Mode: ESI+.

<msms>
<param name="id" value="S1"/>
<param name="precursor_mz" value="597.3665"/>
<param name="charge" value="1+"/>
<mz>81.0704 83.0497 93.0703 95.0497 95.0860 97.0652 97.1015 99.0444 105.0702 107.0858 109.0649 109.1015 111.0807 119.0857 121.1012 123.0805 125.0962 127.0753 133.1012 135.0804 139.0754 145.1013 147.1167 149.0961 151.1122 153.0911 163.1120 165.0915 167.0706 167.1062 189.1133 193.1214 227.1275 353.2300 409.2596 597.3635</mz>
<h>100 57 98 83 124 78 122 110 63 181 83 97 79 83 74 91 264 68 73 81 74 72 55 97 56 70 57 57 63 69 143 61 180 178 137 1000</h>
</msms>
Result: By mass alone: 163.1120 C11H15O+, 151.1122 C10H15O+, 147.1167 C11H15+, 145.1013 C11H13+, 133.1012 C10H13+, 119.0857 C9H11+, 111.0807 C7H11O+, 109.1015 C8H13+, 109.0649 C7H9O+, 107.0858 C8H11+, 105.0702 C8H9+, 99.0444 C5H7O2+, 97.1015 C7H13+, 97.0652 C6H9O+, 95.0860 C7H11+, 95.0497 C6H7O+, 93.0703 C7H9+, 83.0497 C5H7O+, 81.0704 C6H9+. Retention 4.5 min.

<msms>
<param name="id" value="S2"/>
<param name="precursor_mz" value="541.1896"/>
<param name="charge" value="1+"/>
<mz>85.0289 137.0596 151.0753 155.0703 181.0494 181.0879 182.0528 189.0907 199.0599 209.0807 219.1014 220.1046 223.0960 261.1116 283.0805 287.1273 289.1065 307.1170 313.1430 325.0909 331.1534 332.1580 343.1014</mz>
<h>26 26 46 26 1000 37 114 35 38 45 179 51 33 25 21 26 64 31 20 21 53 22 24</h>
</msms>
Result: Candidate ion formulas, none certain: C20H33N2O15+ (96% of fragment height). Retention 2.5 min.

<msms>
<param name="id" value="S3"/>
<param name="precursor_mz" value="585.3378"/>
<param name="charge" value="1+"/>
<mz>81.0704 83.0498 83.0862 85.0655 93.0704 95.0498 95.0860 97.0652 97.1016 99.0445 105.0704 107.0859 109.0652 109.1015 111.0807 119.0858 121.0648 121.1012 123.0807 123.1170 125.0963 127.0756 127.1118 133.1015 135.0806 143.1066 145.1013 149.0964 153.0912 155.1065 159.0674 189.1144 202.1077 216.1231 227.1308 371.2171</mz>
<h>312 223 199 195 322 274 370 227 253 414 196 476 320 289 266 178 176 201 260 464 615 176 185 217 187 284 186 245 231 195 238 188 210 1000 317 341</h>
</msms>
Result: Candidate ion formulas, none certain: C29H49N2O10+ (100% of fragment height). By mass alone: 149.0964 C10H13O+, 145.1013 C11H13+, 133.1015 C10H13+, 127.1118 C8H15O+, 127.0756 C7H11O2+, 123.1170 C9H15+, 121.0648 C8H9O+, 119.0858 C9H11+, 111.0807 C7H11O+, 109.1015 C8H13+, 109.0652 C7H9O+, 107.0859 C8H11+, 105.0704 C8H9+, 99.0445 C5H7O2+, 97.1016 C7H13+, 97.0652 C6H9O+, 95.0860 C7H11+, 95.0498 C6H7O+, 93.0704 C7H9+, 85.0655 C5H9O+, 83.0862 C6H11+, 83.0498 C5H7O+, 81.0704 C6H9+. Retention 4.4 min.

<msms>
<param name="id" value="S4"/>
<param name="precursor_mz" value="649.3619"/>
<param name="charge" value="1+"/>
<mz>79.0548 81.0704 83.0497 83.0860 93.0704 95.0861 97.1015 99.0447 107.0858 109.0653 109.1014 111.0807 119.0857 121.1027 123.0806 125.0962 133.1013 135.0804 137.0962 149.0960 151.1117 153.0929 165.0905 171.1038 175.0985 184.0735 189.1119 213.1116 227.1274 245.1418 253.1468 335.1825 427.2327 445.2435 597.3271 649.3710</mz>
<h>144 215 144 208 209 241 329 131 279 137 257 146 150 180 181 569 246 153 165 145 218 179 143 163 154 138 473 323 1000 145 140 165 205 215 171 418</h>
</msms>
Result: By mass alone: 137.0962 C9H13O+, 133.1013 C10H13+, 119.0857 C9H11+, 111.0807 C7H11O+, 109.1014 C8H13+, 109.0653 C7H9O+, 107.0858 C8H11+, 99.0447 C5H7O2+, 97.1015 C7H13+, 95.0861 C7H11+, 93.0704 C7H9+, 83.0860 C6H11+, 83.0497 C5H7O+, 81.0704 C6H9+, 79.0548 C6H7+. Retention 4.6 min.

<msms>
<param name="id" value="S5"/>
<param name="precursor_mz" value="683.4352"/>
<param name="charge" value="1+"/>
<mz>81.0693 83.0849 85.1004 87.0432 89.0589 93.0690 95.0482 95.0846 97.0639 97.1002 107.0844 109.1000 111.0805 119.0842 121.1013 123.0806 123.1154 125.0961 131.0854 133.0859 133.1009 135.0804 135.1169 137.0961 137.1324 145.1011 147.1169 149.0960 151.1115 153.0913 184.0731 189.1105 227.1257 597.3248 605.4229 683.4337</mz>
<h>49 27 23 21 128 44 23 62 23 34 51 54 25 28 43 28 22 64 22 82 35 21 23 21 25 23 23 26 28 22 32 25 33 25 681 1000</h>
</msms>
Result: Ion formula C35H64NaO11+; adduct and structure open. Another ion of the same compound would help confirm this. Retention 5.4 min.

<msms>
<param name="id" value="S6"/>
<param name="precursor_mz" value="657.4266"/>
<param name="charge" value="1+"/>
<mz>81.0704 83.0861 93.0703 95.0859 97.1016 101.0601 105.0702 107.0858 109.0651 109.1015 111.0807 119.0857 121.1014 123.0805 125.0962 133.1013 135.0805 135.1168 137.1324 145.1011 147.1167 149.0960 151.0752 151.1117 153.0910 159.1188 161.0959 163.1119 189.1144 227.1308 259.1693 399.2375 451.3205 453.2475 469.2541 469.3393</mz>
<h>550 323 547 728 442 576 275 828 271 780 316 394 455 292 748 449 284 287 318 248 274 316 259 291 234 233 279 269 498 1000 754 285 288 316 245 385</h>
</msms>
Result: By mass alone: 163.1119 C11H15O+, 147.1167 C11H15+, 145.1011 C11H13+, 137.1324 C10H17+, 135.1168 C10H15+, 133.1013 C10H13+, 119.0857 C9H11+, 111.0807 C7H11O+, 109.1015 C8H13+, 109.0651 C7H9O+, 107.0858 C8H11+, 105.0702 C8H9+, 101.0601 C5H9O2+, 97.1016 C7H13+, 95.0859 C7H11+, 93.0703 C7H9+, 83.0861 C6H11+, 81.0704 C6H9+. Retention 5.1 min.

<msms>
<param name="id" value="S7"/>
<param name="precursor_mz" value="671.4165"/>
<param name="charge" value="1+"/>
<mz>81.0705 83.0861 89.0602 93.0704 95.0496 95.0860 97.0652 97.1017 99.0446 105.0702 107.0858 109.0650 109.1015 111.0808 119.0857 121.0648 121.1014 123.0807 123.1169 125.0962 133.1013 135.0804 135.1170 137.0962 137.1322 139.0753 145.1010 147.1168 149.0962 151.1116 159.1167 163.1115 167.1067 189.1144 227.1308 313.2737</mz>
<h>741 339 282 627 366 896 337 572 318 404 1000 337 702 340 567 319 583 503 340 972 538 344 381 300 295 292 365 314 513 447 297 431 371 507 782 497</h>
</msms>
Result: By mass alone: 159.1167 C12H15+, 149.0962 C10H13O+, 147.1168 C11H15+, 145.1010 C11H13+, 137.1322 C10H17+, 137.0962 C9H13O+, 135.1170 C10H15+, 133.1013 C10H13+, 123.1169 C9H15+, 121.0648 C8H9O+, 119.0857 C9H11+, 111.0808 C7H11O+, 109.1015 C8H13+, 109.0650 C7H9O+, 107.0858 C8H11+, 105.0702 C8H9+, 99.0446 C5H7O2+, 97.1017 C7H13+, 97.0652 C6H9O+, 95.0860 C7H11+, 95.0496 C6H7O+, 93.0704 C7H9+, 89.0602 C4H9O2+, 83.0861 C6H11+, 81.0705 C6H9+. Possible markers: 89.0602 (polyethylene glycol unit). Retention 5.1 min.

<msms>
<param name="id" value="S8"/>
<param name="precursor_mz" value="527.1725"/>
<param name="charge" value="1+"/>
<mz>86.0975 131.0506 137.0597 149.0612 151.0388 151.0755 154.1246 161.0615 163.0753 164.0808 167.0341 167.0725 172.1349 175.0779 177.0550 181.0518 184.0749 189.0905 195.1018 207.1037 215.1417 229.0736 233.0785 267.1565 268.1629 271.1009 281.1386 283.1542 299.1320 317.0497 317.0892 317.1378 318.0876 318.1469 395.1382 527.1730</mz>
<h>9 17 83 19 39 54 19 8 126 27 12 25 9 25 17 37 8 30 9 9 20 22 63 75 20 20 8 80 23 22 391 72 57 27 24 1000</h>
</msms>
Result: Likely formula C22H32O13 ([M+Na]+, ion C22H32NaO13+). (p = 0.96). Retention 2.3 min.
Peaks: 527.1730 C22H32NaO13+ (precursor) | 317.1378 C18H21O5+ | 283.1542 C15H23O5+ | 267.1565 C13H24NaO4+ | 233.0785 C11H14NaO4+ | 215.1417 C13H20NaO+ | 189.0905 C12H13O2+ | 177.0550 C10H9O3+ | 163.0753 C10H11O2+ | 151.0755 C9H11O2+ | 151.0388 C8H7O3+ | 137.0597 C8H9O2+
Chance of each structure for C22H32O13 [M+Na]+: COc1cc(C=CCO)cc(OC)c1OC1OC(COC2OCC(O)(CO)C2O)C(O)C(O)C1O 0.17 | none of these 0.83

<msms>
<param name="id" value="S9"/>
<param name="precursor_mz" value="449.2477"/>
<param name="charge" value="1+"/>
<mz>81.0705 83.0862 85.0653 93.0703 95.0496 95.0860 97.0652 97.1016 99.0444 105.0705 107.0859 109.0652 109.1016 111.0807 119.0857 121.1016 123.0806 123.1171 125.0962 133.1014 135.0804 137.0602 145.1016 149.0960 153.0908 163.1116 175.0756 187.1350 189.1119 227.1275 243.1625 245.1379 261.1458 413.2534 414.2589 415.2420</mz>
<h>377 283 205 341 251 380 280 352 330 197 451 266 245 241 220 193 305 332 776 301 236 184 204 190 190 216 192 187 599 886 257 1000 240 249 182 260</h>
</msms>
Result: By mass alone: 145.1016 C11H13+, 133.1014 C10H13+, 123.1171 C9H15+, 119.0857 C9H11+, 111.0807 C7H11O+, 109.1016 C8H13+, 109.0652 C7H9O+, 107.0859 C8H11+, 105.0705 C8H9+, 99.0444 C5H7O2+, 97.1016 C7H13+, 97.0652 C6H9O+, 95.0860 C7H11+, 95.0496 C6H7O+, 93.0703 C7H9+, 85.0653 C5H9O+, 83.0862 C6H11+, 81.0705 C6H9+. Retention 4.4 min.

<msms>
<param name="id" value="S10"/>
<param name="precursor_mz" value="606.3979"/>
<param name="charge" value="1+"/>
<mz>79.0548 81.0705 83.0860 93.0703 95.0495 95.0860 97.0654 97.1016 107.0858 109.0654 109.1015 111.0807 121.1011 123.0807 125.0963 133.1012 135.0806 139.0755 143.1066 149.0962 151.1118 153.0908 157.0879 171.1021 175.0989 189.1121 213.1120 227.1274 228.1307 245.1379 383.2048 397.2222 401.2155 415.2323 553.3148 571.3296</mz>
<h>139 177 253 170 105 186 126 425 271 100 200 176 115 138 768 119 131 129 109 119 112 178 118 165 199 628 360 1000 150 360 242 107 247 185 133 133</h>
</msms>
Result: Candidate ion formulas, none certain: C34H56NO8+ (92% of fragment height). By mass alone: 171.1021 C9H15O3+, 151.1118 C10H15O+, 149.0962 C10H13O+, 133.1012 C10H13+, 111.0807 C7H11O+, 109.1015 C8H13+, 109.0654 C7H9O+, 107.0858 C8H11+, 97.1016 C7H13+, 97.0654 C6H9O+, 95.0860 C7H11+, 95.0495 C6H7O+, 93.0703 C7H9+, 83.0860 C6H11+, 81.0705 C6H9+, 79.0548 C6H7+. Retention 4.7 min.

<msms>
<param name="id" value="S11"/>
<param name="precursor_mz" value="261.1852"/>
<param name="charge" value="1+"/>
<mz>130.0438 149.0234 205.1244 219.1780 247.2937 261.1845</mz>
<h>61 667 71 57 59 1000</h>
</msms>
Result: Best ion formula, uncertain: C17H25O2+. This spectrum alone may not be enough to confirm it. Retention 0.4 min.

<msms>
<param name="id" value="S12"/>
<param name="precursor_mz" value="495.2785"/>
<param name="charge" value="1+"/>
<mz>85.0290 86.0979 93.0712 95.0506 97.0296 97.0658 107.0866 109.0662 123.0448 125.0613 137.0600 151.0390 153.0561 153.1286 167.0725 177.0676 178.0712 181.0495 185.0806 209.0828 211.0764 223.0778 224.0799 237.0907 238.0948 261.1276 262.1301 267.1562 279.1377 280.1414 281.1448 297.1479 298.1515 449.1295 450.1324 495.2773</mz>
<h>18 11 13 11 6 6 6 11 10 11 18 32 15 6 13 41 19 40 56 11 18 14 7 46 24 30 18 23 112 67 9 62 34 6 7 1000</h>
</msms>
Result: Best ion formula, uncertain: C21H44NaO11+. Another ion of the same compound would help confirm this. Retention 2.5 min.

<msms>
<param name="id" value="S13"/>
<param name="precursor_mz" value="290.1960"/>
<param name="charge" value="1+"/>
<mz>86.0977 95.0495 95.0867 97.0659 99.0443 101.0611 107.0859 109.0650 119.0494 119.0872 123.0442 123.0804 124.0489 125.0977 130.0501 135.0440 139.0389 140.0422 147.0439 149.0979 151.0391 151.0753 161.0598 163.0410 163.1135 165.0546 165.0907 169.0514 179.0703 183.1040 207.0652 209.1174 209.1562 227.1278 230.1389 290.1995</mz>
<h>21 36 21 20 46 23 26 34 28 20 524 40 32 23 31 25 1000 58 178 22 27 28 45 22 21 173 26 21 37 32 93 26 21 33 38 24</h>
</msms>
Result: Best ion formula, uncertain: C14H28NO5+. Another ion of the same compound would help confirm this. (p = 0.74). Retention 2.0 min.
Peaks: 290.1995 C14H28NO5+ (precursor) | 147.0439 C9H7O2+ | 139.0389 C7H7O3+ | 123.0442 C7H7O2+ | 99.0443 C5H7O2+

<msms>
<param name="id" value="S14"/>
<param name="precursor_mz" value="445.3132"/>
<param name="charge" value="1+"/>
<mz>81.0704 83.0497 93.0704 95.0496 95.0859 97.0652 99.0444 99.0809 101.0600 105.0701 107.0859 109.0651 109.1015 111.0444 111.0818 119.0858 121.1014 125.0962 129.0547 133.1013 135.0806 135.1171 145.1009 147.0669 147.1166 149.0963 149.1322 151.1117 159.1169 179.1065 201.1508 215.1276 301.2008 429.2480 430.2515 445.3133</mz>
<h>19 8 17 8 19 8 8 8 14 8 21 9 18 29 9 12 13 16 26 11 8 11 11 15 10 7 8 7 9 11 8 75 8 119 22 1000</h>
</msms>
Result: Likely formula C22H46O7 ([M+Na]+, ion C22H46NaO7+). Another ion of the same compound would help confirm this. (p = 0.93). Retention 5.3 min.
Peaks: 445.3133 C22H46NaO7+ (precursor) | 215.1276 C11H19O4+ | 179.1065 C11H15O2+ | 159.1169 C12H15+ | 151.1117 C10H15O+ | 149.1322 C11H17+ | 149.0963 C10H13O+ | 147.1166 C11H15+ | 145.1009 C11H13+ | 135.1171 C10H15+ | 133.1013 C10H13+ | 129.0547 C6H9O3+ | 119.0858 C9H11+ | 111.0444 C6H7O2+ | 109.1015 C8H13+ | 109.0651 C7H9O+ | 107.0859 C8H11+ | 105.0701 C8H9+ | 101.0600 C5H9O2+ | 99.0809 C6H11O+ | 99.0444 C5H7O2+ | 97.0652 C6H9O+ | 95.0859 C7H11+ | 95.0496 C6H7O+ | 93.0704 C7H9+ | 83.0497 C5H7O+ | 81.0704 C6H9+

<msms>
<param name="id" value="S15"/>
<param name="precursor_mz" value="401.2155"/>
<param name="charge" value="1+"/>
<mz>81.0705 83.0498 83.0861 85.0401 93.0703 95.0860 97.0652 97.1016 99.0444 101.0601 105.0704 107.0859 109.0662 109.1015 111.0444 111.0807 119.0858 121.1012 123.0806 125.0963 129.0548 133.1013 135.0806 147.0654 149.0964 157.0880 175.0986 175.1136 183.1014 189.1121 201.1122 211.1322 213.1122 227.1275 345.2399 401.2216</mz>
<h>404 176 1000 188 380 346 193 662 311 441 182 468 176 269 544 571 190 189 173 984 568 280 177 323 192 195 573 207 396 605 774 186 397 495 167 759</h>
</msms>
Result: Possibly a dimer of the ion at 201.1122. Candidate ion formulas, none certain: C20H33O8+ (95% of fragment height). By mass alone: 149.0964 C10H13O+, 133.1013 C10H13+, 129.0548 C6H9O3+, 119.0858 C9H11+, 111.0807 C7H11O+, 111.0444 C6H7O2+, 109.1015 C8H13+, 107.0859 C8H11+, 105.0704 C8H9+, 101.0601 C5H9O2+, 99.0444 C5H7O2+, 97.1016 C7H13+, 97.0652 C6H9O+, 95.0860 C7H11+, 93.0703 C7H9+, 85.0401 C3H5N2O+, 83.0861 C6H11+, 83.0498 C5H7O+, 81.0705 C6H9+. Retention 4.8 min.

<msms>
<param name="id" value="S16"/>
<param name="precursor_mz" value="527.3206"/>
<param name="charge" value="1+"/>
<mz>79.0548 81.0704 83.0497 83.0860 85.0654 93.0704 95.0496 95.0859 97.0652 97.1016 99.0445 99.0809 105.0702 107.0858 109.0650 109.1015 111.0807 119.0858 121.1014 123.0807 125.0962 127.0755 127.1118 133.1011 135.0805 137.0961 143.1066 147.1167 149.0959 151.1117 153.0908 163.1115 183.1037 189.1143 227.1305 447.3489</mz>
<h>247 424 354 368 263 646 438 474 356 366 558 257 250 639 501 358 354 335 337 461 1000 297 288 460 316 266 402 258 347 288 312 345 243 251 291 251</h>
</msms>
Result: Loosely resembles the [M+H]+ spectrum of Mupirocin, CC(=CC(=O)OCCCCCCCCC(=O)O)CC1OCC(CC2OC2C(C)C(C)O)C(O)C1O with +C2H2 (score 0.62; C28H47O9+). Candidate ion formulas, none certain: C28H47O9+ (100% of fragment height). Under C28H47O9+: fragments: 163.1115 C11H15O+, 153.0908 C9H13O2+, 151.1117 C10H15O+, 149.0959 C10H13O+, 147.1167 C11H15+, 143.1066 C8H15O2+, 137.0961 C9H13O+, 133.1011 C10H13+, 127.1118 C8H15O+, 127.0755 C7H11O2+, 119.0858 C9H11+, 111.0807 C7H11O+, 109.1015 C8H13+, 109.0650 C7H9O+, 107.0858 C8H11+, 105.0702 C8H9+, 99.0809 C6H11O+, 99.0445 C5H7O2+, 97.1016 C7H13+, 97.0652 C6H9O+, 95.0859 C7H11+, 95.0496 C6H7O+, 93.0704 C7H9+, 85.0654 C5H9O+, 83.0860 C6H11+, 83.0497 C5H7O+, 81.0704 C6H9+, 79.0548 C6H7+. Retention 4.5 min.

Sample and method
Organism: Homo sapiens
Instrument: Q Exactive
Preparation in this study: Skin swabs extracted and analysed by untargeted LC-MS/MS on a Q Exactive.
This injection: material: skin swab
Title: MS Person Group 2
Keywords: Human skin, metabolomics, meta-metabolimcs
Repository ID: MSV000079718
